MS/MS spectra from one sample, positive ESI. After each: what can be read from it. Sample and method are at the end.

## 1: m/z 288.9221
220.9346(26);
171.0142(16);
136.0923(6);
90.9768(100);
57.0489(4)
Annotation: Likely inorganic or metal-containing ion. Confidence 0.65. Retention 362 s.

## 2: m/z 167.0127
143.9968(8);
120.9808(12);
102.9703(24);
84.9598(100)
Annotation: Likely inorganic or metal-containing ion. Confidence 0.80. Retention 618 s.

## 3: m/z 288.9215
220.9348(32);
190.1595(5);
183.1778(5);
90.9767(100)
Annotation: Likely inorganic or metal-containing ion. Confidence 0.65. Retention 227 s.

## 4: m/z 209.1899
209.1900(100) [C14H25O+ (precursor)];
203.9384(30);
163.0279(10);
153.1275(22) [C10H17O+ (loss of C4H8)];
145.1705(7);
135.1167(25) [C10H15+ (loss of C4H10O)];
125.0961(15) [C8H13O+ (loss of C6H12)];
119.9399(8);
109.1010(9) [C8H13+ (loss of C6H12O)];
95.0855(12) [C7H11+ (loss of C7H14O)];
85.1012(18) [C6H13+ (loss of C8H12O)];
84.9598(22);
83.0857(21) [C6H11+ (loss of C8H14O)];
57.0705(7) [C4H9+ (loss of C10H16O)]
Annotation: Ion formula C14H25O+; adduct and structure open. Confidence 1.00. Retention 273 s.
Possible structures for C14H26O2 [M+H-H2O]+ (probability): 2,4,7,9-Tetramethyl-5-decyne-4,7-diol, CC(C)CC(C)(O)C#CC(C)(O)CC(C)C: 0.30 | something else: 0.70

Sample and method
Instrument: Q Exactive
Study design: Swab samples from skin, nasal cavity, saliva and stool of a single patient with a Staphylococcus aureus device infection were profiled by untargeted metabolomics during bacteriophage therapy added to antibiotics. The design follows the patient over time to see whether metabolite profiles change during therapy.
Run type: blank
Study: Bacteriophage
